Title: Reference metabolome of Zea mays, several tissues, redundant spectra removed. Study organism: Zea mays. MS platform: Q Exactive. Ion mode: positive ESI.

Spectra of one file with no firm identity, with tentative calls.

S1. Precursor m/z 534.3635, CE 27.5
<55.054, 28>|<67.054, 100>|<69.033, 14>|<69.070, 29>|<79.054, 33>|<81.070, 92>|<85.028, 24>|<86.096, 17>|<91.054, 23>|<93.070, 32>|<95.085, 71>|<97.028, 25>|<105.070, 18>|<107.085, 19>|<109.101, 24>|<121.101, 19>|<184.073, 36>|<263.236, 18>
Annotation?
Small ions: 95.085 C7H11+, 93.070 C7H9+, 81.070 C6H9+, 79.054 C6H7+, 67.054 C5H7+. Candidate ion formulas, none certain: C27H52NO9+ (score 0.83, explains 93%). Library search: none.

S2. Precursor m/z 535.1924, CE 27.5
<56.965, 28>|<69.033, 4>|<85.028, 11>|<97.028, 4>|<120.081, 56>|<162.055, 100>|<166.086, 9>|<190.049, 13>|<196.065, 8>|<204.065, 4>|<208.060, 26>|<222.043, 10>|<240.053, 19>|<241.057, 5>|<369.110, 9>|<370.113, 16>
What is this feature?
Small ions: 120.081 C8H10N+, 85.028 C4H5O2+. Commonly read as 120.081 (phenylalanine immonium), though other structures fit. No confident formula. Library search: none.

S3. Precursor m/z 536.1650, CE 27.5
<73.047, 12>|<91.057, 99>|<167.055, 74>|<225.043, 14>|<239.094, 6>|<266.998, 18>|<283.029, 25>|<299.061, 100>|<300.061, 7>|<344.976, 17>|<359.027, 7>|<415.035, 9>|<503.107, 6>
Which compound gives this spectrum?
Likely siloxane background ion. (p = 0.95)

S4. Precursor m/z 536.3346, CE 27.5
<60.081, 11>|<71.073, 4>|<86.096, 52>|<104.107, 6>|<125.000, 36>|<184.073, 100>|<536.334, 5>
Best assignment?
Likely formula C26H50NO8P ([M+H]+, ion C26H51NO8P+). Likely class: Glycerophospholipids. (p = 0.98)

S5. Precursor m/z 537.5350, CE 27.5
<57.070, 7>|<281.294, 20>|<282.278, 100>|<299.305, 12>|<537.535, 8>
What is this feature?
Likely N-[2-(hexadecanoylamino)ethyl]hexadecanamide, CCCCCCCCCCCCCCCC(=O)NCCNC(=O)CCCCCCCCCCCCCCC or a close isomer (C34H68N2O2, [M+H]+). Likely class: Fatty Acyls. (p = 0.72).
Possible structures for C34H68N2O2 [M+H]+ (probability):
N-[2-(hexadecanoylamino)ethyl]hexadecanamide, CCCCCCCCCCCCCCCC(=O)NCCNC(=O)CCCCCCCCCCCCCCC, p=0.72
2-hexyl-N-[2-(2-hexyldecanoylamino)ethyl]decanamide, CCCCCCCCC(CCCCCC)C(=O)NCCNC(=O)C(CCCCCC)CCCCCCCC, p=0.04
none of these, p=0.24

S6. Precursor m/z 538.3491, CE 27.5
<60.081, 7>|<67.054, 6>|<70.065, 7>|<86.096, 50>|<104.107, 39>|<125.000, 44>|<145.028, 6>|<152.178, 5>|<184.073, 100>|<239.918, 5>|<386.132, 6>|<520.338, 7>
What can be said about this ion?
Likely the lipid LPC 18:1;O (C26H52NO8P, [M+H]+). (p = 0.89)

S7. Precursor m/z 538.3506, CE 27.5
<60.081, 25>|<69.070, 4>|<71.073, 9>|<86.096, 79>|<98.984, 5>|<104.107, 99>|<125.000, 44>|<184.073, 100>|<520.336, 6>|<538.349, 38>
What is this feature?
Likely the lipid LPC 18:1;O (C26H52NO8P, [M+H]+). (p = 0.89)

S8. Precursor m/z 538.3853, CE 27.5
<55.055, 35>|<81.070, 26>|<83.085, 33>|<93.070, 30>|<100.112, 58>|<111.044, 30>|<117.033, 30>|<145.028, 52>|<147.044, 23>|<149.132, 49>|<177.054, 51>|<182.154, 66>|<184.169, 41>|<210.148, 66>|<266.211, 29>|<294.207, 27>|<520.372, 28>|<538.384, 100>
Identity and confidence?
Likely formula C29H51N3O6 ([M+H]+, ion C29H52N3O6+). (p = 0.77)

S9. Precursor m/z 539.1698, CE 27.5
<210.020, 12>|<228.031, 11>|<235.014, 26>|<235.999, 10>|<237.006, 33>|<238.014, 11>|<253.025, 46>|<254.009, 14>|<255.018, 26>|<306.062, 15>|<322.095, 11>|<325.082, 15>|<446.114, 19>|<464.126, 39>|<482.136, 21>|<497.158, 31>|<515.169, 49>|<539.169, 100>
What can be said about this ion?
Neutral losses: C2H2O to 497.158. No confident formula. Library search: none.

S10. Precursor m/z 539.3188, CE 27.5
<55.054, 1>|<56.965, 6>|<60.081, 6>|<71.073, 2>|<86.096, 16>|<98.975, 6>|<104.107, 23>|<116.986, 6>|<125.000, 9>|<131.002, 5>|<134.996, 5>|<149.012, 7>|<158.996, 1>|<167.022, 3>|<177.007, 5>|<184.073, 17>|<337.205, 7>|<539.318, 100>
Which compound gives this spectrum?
Small ions: 104.107 C5H14NO+, 86.096 C5H12N+, 60.081 C3H10N+, 55.054 C4H7+. Commonly read as 104.107 (choline), though other structures fit. No confident formula. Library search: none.

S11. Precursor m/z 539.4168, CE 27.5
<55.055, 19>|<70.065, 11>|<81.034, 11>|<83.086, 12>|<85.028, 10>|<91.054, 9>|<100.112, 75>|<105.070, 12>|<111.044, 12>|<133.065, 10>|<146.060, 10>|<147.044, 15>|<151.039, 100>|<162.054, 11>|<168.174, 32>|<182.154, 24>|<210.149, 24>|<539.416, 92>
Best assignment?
Small ions: 168.174 C11H22N+, 111.044 C6H7O2+, 100.112 C6H14N+, 83.086 C6H11+, 55.055 C4H7+. No confident formula. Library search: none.

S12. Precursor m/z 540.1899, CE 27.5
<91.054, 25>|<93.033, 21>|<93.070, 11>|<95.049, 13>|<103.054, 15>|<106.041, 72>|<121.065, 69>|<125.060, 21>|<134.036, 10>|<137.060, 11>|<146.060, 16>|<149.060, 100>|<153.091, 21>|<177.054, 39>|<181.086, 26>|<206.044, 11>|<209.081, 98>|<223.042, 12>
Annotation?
Small ions: 153.091 C9H13O2+, 125.060 C7H9O2+, 121.065 C8H9O+, 93.033 C6H5O+, 91.054 C7H7+. Commonly read as 91.054 (benzyl or tropylium), though other structures fit. Candidate ion formulas, none certain: C25H34NO10S+ (score 0.40, explains 100%); C19H35NNaO15+ (score 0.17, explains 100%). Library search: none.

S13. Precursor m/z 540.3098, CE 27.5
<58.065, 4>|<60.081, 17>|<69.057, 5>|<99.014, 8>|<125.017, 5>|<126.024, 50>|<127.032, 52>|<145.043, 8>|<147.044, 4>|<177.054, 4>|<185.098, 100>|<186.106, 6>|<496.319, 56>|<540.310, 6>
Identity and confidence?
Neutral losses: CO2 to 496.319. Small ions: 60.081 C3H10N+. Candidate ion formulas, none certain: C27H46N3O6S+ (score 0.09, explains 100%). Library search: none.

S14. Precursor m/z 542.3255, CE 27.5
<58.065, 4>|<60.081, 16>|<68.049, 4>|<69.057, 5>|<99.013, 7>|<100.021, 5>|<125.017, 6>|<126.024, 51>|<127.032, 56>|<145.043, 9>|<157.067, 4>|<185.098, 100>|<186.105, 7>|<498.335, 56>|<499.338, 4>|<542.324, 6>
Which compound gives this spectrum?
Neutral losses: CO2 to 498.335. Small ions: 60.081 C3H10N+. No confident formula. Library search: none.

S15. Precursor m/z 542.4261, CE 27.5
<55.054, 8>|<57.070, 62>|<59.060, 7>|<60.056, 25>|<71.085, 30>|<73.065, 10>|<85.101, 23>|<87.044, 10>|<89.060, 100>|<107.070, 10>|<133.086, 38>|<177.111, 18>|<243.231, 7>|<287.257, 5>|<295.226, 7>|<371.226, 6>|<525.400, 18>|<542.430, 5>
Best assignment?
Tentatively CCCCCCCCCCCOCCOCCOCCOCCOCCOCCOCCOCCO or a related isomer (C27H56O9, [M+NH4]+). Likely class: Organooxygen compounds. (p = 0.58).
Possible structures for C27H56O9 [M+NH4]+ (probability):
CCCCCCCCCCCOCCOCCOCCOCCOCCOCCOCCOCCO, p=0.58
none of these, p=0.42

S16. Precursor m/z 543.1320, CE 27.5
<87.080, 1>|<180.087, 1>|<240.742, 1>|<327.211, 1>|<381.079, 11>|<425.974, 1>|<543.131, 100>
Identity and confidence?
Neutral losses: C6H10O5 to 381.079. Best ion formula, uncertain: C21H28NaO15+. (p = 0.71)

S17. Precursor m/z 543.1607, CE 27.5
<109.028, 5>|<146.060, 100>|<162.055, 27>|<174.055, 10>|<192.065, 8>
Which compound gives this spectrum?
Small ions: 109.028 C6H5O2+. Candidate ion formulas, none certain: C26H27N2O11+ (score 0.50, explains 93%). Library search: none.

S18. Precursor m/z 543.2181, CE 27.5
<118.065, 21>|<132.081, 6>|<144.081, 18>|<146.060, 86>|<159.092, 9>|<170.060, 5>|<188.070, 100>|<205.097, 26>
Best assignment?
Small ions: 159.092 C10H11N2+, 144.081 C10H10N+, 132.081 C9H10N+, 118.065 C8H8N+. Candidate ion formulas, none certain: C24H35N2O12+ (score 0.72, explains 95%). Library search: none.

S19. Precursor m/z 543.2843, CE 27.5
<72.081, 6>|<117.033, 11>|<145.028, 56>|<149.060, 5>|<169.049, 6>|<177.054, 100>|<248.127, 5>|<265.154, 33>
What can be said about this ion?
Small ions: 169.049 C8H9O4+, 72.081 C4H10N+. Candidate ion formulas, none certain: C33H39N2O5+ (score 0.12, explains 90%). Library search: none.

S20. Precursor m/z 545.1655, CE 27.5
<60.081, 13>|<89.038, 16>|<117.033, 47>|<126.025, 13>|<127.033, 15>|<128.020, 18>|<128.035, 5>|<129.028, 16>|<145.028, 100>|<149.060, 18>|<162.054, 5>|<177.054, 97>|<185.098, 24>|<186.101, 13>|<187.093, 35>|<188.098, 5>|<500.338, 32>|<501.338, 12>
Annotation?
Likely 4,5-Diferuloylquinic acid, COc1cc(C=CC(=O)OC2CC(O)(C(=O)O)CC(O)C2OC(=O)C=Cc2ccc(O)c(OC)c2)ccc1O or a close isomer (C27H28O12, [M+H]+). (p = 0.74).
Possible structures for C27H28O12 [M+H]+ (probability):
4,5-Diferuloylquinic acid, COc1cc(C=CC(=O)OC2CC(O)(C(=O)O)CC(O)C2OC(=O)C=Cc2ccc(O)c(OC)c2)ccc1O, p=0.23
3,5-Diferuloylquinic acid, COc1cc(C=CC(=O)OC2CC(O)(C(=O)O)CC(OC(=O)C=Cc3ccc(O)c(OC)c3)C2O)ccc1O, p=0.11
COc1ccc(C=CC(=O)OC2CC(O)(C(=O)O)CC(O)C2OC(=O)C=Cc2ccc(O)c(OC)c2)cc1O, p=0.06
COc1ccc(C=CC(=O)OC2CC(O)(C(=O)O)CC(OC(=O)C=Cc3ccc(O)c(OC)c3)C2O)cc1O, p=0.06
methyl 3,4-dicaffeoylquinate, COC(=O)C1(O)CC(O)C(OC(=O)C=Cc2ccc(O)c(OC)c2)C(OC(=O)C=Cc2ccc(O)c(O)c2)C1, p=0.06
none of these, p=0.48

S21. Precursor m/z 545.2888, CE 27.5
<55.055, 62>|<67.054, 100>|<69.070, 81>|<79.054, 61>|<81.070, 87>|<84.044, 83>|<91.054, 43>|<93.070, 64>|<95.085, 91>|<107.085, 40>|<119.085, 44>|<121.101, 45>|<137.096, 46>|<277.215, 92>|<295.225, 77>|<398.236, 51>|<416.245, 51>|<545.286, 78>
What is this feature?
Neutral losses: C5H7NO3 to 416.245. Small ions: 95.085 C7H11+, 84.044 C4H6NO+, 81.070 C6H9+, 69.070 C5H9+, 67.054 C5H7+. Commonly read as 84.044 (glutamate or glutamine fragment), though other structures fit. Candidate ion formulas, none certain: C26H45N2O8S+ (score 0.37, explains 100%). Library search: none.

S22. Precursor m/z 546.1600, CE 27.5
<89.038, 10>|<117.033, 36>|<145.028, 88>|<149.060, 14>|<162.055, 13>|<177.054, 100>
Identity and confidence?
Best ion formula, uncertain: C26H28NO12+. (p = 0.74)

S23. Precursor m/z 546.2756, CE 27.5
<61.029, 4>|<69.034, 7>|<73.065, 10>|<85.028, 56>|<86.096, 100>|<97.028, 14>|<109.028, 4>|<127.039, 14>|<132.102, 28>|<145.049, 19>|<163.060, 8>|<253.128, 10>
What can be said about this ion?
Small ions: 145.049 C6H9O4+, 132.102 C6H14NO2+, 97.028 C5H5O2+, 86.096 C5H12N+, 85.028 C4H5O2+. Commonly read as 86.096 (leucine or isoleucine immonium), though other structures fit. Candidate ion formulas, none certain: C22H44NO14+ (score 0.76, explains 98%). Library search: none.

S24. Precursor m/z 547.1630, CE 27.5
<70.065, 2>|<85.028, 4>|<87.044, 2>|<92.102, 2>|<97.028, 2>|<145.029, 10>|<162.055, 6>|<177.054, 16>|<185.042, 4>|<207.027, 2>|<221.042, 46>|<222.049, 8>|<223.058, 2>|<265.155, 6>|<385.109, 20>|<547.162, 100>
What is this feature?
Neutral losses: C6H10O5 to 385.109. Best ion formula, uncertain: C21H32NaO15+. (p = 0.53)

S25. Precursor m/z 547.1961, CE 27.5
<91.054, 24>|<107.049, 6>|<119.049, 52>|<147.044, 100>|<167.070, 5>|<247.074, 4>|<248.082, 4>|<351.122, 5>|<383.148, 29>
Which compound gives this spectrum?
Likely formula C31H30O9 ([M+H]+, ion C31H31O9+). (p = 0.72)
